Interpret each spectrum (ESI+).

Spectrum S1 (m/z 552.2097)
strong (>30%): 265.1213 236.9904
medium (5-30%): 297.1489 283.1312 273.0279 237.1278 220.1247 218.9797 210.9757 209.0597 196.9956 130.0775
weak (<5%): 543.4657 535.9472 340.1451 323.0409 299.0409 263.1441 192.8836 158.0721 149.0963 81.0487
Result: Tentative formulas, best first: C25H35N3O9P+ (86% of fragment height). RT = 1261 s

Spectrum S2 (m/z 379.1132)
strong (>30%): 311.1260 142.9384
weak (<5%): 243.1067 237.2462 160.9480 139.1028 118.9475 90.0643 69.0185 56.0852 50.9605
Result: Tentative composition C15H29ClNaO3S2+. This ion alone may not settle the call. (p = 0.58). RT = 1463 s.
Peaks:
- 311.1260 C14H28ClOS2+ loss of CHNaO2
- 142.9384 C2H4ClOS2+

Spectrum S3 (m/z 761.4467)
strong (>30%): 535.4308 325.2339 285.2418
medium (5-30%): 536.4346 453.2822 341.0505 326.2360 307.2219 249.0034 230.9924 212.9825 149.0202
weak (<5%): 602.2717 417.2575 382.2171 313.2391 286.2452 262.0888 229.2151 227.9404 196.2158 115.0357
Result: A weak lead: SQDG 28:0, C37H70O12S, [M+Na]+. (p = 0.51). RT = 1488 s.
Peaks:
- 453.2822 C23H42NaO7+
- 325.2339 C17H34NaO4+
- 285.2418 C17H33O3+
- 212.9825 C6H6NaO5S+
- 149.0202 C6H6NaO3+
- 115.0357 C3H8NaO3+

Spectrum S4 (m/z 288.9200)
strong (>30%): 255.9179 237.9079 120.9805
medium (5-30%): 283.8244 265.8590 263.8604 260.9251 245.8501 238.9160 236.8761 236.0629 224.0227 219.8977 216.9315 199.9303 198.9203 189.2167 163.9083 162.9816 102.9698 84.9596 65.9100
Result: Reads as inorganic or metal-containing ion. (p = 0.80). RT = 1501 s

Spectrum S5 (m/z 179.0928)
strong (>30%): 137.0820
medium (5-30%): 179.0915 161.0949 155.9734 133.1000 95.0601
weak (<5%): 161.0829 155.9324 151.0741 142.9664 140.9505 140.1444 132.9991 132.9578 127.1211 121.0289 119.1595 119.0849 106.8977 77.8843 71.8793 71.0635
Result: Likely formula C8H10N4O ([M+H]+, ion C8H11N4O+). This scan alone may not settle the call. (p = 0.85). RT = 1515 s.
Peaks:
- 179.0915 precursor
- 137.0820 C6H9N4+ loss of C2H2O
- 95.0601 C5H7N2+ loss of C3H4N2O

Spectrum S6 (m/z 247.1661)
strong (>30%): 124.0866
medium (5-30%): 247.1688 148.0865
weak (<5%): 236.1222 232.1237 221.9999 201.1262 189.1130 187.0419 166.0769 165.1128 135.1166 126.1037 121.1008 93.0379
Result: Tentative composition C12H19N6+. (p = 0.74). RT = 1237 s.
Peaks:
- 247.1688 precursor
- 148.0865 C8H10N3+ loss of C4H9N3
- 124.0866 C6H10N3+

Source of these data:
Source given for the study: environmental samples
MS platform: Q Exactive
Preparation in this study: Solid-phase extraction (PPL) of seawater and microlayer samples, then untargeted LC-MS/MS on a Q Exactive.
Setting: seaspray mesocosm
Extract: solid-phase extraction (PPL)
Material: sea surface microlayer
Project: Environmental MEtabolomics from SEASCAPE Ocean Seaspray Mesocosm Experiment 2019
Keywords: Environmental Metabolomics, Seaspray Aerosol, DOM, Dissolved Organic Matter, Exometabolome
